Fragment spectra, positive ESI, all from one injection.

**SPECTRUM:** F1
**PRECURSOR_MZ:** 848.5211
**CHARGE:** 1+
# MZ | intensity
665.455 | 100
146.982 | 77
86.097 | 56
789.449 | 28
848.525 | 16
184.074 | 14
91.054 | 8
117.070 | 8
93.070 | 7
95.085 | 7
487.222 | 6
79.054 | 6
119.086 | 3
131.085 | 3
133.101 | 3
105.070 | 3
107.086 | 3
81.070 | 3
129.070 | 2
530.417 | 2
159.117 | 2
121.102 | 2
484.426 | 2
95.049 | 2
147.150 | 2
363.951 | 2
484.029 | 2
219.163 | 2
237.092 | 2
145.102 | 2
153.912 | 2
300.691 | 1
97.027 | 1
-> C48H76NNaO8P+; most likely C48H76NO8P as [M+Na]+. No structure assigned. Likely class: Glycerophospholipids. Confidence 0.95. Elutes at 645 s.
Fragment ions: m/z 848.525 C48H76NNaO8P+ precursor; m/z 789.449 C45H67NaO8P+ loss of C3H9N; m/z 487.222 C25H37NaO6P+; m/z 146.982 C2H5NaO4P+; m/z 117.070 C9H9+; m/z 95.085 C7H11+; m/z 93.070 C7H9+; m/z 91.054 C7H7+; m/z 86.097 C5H12N+; m/z 79.054 C6H7+

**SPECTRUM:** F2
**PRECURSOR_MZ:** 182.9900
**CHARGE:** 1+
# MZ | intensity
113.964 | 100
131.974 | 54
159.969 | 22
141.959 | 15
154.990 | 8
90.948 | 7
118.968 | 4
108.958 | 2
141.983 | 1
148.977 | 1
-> Reads as inorganic or metal-containing ion. Confidence 0.80. Elutes at 647 s.

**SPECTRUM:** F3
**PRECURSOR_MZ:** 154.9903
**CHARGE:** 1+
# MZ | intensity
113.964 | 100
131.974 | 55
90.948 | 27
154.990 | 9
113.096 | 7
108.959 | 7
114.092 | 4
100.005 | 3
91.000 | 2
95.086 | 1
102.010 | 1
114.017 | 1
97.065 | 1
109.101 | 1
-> Probably not a sample metabolite as such: iron adduct ion, FeC4H7N2O+. Confidence 0.92. Elutes at 651 s.

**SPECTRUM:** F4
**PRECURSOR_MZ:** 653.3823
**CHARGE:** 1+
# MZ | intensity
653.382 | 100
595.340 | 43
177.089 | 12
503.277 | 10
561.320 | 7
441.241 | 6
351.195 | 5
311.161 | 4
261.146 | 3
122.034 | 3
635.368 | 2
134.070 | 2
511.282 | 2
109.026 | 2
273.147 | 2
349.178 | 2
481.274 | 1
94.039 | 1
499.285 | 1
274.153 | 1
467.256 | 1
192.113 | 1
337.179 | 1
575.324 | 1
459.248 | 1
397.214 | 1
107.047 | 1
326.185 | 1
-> Ranked ion formulas (unconfirmed): C40H54NaO6+ (score 0.22, explains 94%). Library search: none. Elutes at 652 s.

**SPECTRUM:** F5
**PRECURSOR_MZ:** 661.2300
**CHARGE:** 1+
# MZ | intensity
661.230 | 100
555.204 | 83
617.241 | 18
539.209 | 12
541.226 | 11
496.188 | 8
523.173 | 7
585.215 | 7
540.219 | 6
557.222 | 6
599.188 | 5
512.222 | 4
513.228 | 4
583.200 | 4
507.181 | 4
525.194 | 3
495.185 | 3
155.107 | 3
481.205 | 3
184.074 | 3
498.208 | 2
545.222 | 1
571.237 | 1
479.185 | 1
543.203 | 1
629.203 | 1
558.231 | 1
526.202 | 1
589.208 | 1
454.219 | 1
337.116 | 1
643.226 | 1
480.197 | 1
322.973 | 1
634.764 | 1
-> Tentative composition C37H33N4O8+. Confidence 0.54. Elutes at 653 s.
Fragment ions: m/z 661.230 C37H33N4O8+ precursor; m/z 617.241 C36H33N4O6+ loss of CO2; m/z 585.215 C35H29N4O5+ loss of C2H4O3; m/z 540.219 C36H30NO4+; m/z 512.222 C35H30NO3+; m/z 496.188 C29H26N3O5+

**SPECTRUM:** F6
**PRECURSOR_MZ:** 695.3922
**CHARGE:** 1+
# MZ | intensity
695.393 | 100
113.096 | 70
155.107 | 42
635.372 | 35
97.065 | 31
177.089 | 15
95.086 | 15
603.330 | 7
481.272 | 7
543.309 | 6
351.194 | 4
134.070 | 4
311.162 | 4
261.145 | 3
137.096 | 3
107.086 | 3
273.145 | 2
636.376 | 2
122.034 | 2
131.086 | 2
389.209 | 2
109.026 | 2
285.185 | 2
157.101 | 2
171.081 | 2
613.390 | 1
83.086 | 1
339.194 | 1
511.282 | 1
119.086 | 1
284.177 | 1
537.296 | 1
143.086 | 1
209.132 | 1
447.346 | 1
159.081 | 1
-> C42H56NaO7+; most likely C42H56O7 as [M+Na]+. No structure assigned. Confidence 0.82. Elutes at 658 s.
Fragment ions: m/z 695.393 C42H56NaO7+ precursor; m/z 635.372 C40H52NaO5+ loss of C2H4O2; m/z 481.272 C31H38NaO3+; m/z 351.194 C21H28NaO3+; m/z 311.162 C18H24NaO3+; m/z 261.145 C14H22NaO3+; m/z 177.089 C9H14NaO2+; m/z 155.107 C9H15O2+; m/z 137.096 C9H13O+; m/z 113.096 C7H13O+; m/z 97.065 C6H9O+; m/z 95.086 C7H11+

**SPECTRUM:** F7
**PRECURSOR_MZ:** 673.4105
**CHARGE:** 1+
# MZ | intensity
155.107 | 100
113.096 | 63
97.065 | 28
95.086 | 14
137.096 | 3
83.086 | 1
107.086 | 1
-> Tentative composition C42H57O7+. This ion alone may not settle the call. Confidence 0.81. Elutes at 658 s.
Fragment ions: m/z 155.107 C9H15O2+; m/z 113.096 C7H13O+; m/z 97.065 C6H9O+; m/z 95.086 C7H11+

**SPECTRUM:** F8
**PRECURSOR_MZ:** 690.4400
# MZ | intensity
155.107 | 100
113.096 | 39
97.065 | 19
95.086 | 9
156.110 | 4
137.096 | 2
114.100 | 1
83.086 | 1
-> C42H60NO7+; most likely C42H56O7 as [M+NH4]+. No structure assigned. This ion alone may not settle the call. Confidence 0.71. Elutes at 659 s.
Fragment ions: m/z 155.107 C9H15O2+; m/z 113.096 C7H13O+; m/z 97.065 C6H9O+; m/z 95.086 C7H11+

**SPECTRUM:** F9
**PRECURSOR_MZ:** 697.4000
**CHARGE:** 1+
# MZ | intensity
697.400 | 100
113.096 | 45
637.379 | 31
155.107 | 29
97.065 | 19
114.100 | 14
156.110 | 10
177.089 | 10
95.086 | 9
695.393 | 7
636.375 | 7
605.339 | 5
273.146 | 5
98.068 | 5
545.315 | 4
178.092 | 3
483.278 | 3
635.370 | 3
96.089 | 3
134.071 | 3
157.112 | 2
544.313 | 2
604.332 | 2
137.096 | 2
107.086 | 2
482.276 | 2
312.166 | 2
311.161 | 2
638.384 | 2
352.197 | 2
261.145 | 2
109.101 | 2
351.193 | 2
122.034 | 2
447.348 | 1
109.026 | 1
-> Tentative composition C42H56NaO7+. The selected precursor is its M+2 isotope peak. Confidence 0.52. Elutes at 659 s.

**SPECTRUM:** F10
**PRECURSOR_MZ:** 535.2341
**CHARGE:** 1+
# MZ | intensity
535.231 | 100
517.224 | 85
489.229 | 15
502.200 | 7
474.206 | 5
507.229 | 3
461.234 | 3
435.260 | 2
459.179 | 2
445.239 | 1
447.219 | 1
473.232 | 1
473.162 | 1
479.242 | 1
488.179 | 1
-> Mass differences fit H2O to 517.224, CH2O2 to 489.229. Ranked ion formulas (unconfirmed): C32H31N4O4+ (score 0.63, explains 85%). Top candidate: [M+H]+ of C32H30N4O4. Under C32H31N4O4+: assigned ions: 517.224 C32H29N4O3+, 489.229 C31H29N4O2+. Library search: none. Elutes at 659 s.

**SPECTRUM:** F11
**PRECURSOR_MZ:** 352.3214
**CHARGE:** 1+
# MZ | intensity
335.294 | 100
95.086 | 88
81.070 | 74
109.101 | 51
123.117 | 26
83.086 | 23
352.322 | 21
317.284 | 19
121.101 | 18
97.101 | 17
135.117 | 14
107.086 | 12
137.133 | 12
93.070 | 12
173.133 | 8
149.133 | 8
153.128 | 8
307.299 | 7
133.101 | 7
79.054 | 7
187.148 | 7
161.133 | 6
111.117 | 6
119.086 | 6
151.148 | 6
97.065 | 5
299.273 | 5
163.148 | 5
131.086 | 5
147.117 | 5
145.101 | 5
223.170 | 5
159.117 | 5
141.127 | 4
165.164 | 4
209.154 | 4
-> Tentatively the lipid FA 22:3 (C22H38O2, [M+NH4]+). Confidence 0.55. Elutes at 660 s.
Fragment ions: m/z 352.322 C22H42NO2+ precursor; m/z 335.294 C22H39O2+ loss of NH3; m/z 317.284 C22H37O+ loss of H2O + NH3; m/z 307.299 C21H39O+ loss of CH3NO; m/z 299.273 C22H35+ loss of 2 H2O + NH3; m/z 223.170 C14H23O2+; m/z 209.154 C13H21O2+; m/z 187.148 C14H19+; m/z 173.133 C13H17+; m/z 165.164 C12H21+; m/z 163.148 C12H19+; m/z 161.133 C12H17+; m/z 159.117 C12H15+; m/z 153.128 C10H17O+; m/z 151.148 C11H19+; m/z 149.133 C11H17+; m/z 147.117 C11H15+; m/z 145.101 C11H13+; m/z 141.127 C9H17O+; m/z 137.133 C10H17+; m/z 135.117 C10H15+; m/z 133.101 C10H13+; m/z 131.086 C10H11+; m/z 123.117 C9H15+; m/z 121.101 C9H13+; m/z 119.086 C9H11+; m/z 111.117 C8H15+; m/z 109.101 C8H13+; m/z 107.086 C8H11+; m/z 97.101 C7H13+; m/z 97.065 C6H9O+; m/z 95.086 C7H11+; m/z 93.070 C7H9+; m/z 83.086 C6H11+; m/z 81.070 C6H9+; m/z 79.054 C6H7+

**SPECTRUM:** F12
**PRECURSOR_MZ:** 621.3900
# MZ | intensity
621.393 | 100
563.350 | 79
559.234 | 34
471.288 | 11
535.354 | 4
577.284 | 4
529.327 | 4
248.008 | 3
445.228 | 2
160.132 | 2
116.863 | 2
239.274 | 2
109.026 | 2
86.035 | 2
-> C40H54NaO4+; most likely C40H54O4 as [M+Na]+. No structure assigned. Likely class: Prenol lipids. This ion alone may not settle the call. Confidence 0.73. Elutes at 662 s.
Fragment ions: m/z 621.393 C40H54NaO4+ precursor; m/z 563.350 C37H48NaO3+ loss of C3H6O; m/z 535.354 C36H48NaO2+ loss of C4H6O2; m/z 529.327 C33H46NaO4+ loss of C7H8; m/z 471.288 C30H40NaO3+

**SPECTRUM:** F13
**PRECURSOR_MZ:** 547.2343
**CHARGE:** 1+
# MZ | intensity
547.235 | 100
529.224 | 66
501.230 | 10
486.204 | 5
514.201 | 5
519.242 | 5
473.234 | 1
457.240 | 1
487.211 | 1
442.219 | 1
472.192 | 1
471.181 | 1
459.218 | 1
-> C33H31N4O4+; most likely C33H30N4O4 as [M+H]+. No structure assigned. Confidence 0.73. Elutes at 662 s.
Fragment ions: m/z 547.235 C33H31N4O4+ precursor; m/z 529.224 C33H29N4O3+ loss of H2O; m/z 501.230 C32H29N4O2+ loss of CH2O2
Ranked candidates for C33H30N4O4 [M+H]+: 0.11 C=CC1=C(C)c2cc3[nH]c(cc4nc5c6c7[nH]c(cc1n2)c(C)c7C(=O)OC6(O)C(=O)CCC5C4C)c(C)c3C=C (in silico); 0.89 not listed

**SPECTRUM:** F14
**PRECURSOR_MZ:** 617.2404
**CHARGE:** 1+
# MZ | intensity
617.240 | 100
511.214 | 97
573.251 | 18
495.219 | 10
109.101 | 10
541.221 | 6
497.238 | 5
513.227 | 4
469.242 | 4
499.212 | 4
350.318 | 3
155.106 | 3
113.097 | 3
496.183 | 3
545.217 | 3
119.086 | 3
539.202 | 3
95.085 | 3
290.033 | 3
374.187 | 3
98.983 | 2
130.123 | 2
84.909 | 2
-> Tentative composition C36H33N4O6+. Confidence 0.64. Elutes at 663 s.
Fragment ions: m/z 617.240 C36H33N4O6+ precursor; m/z 573.251 C35H33N4O4+ loss of CO2; m/z 109.101 C8H13+

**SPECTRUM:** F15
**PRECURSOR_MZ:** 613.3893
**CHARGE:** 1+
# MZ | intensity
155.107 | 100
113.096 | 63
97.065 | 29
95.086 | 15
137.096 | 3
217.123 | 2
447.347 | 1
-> Tentative composition C40H53O5+. Confidence 0.81. Elutes at 663 s.
Fragment ions: m/z 155.107 C9H15O2+; m/z 113.096 C7H13O+; m/z 97.065 C6H9O+; m/z 95.086 C7H11+

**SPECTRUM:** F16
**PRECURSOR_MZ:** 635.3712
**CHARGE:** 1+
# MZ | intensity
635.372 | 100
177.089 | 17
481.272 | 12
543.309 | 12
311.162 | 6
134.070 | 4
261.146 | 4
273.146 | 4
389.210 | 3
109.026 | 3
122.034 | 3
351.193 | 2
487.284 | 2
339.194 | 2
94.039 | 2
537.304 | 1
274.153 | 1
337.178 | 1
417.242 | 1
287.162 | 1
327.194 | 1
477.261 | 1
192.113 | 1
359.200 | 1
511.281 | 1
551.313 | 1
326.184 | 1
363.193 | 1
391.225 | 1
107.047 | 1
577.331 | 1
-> C40H52NaO5+; most likely C40H52O5 as [M+Na]+. No structure assigned. This ion alone may not settle the call. Confidence 0.75. Elutes at 664 s.
Fragment ions: m/z 635.372 C40H52NaO5+ precursor; m/z 481.272 C31H38NaO3+; m/z 477.261 C28H38NaO5+; m/z 389.210 C24H30NaO3+; m/z 359.200 C25H27O2+; m/z 351.193 C21H28NaO3+; m/z 339.194 C20H28NaO3+; m/z 337.178 C20H26NaO3+; m/z 327.194 C19H28NaO3+; m/z 311.162 C18H24NaO3+; m/z 287.162 C16H24NaO3+; m/z 273.146 C15H22NaO3+; m/z 261.146 C14H22NaO3+; m/z 177.089 C9H14NaO2+; m/z 109.026 C4H6NaO2+

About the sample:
Source given for the study: environmental samples
MS platform: Q Exactive
Sample: method: C18 reverse phase, positive ESI, Q Exactive; extract: PPL solid-phase extraction, methanol elution; material: seawater dissolved organic matter
Dataset: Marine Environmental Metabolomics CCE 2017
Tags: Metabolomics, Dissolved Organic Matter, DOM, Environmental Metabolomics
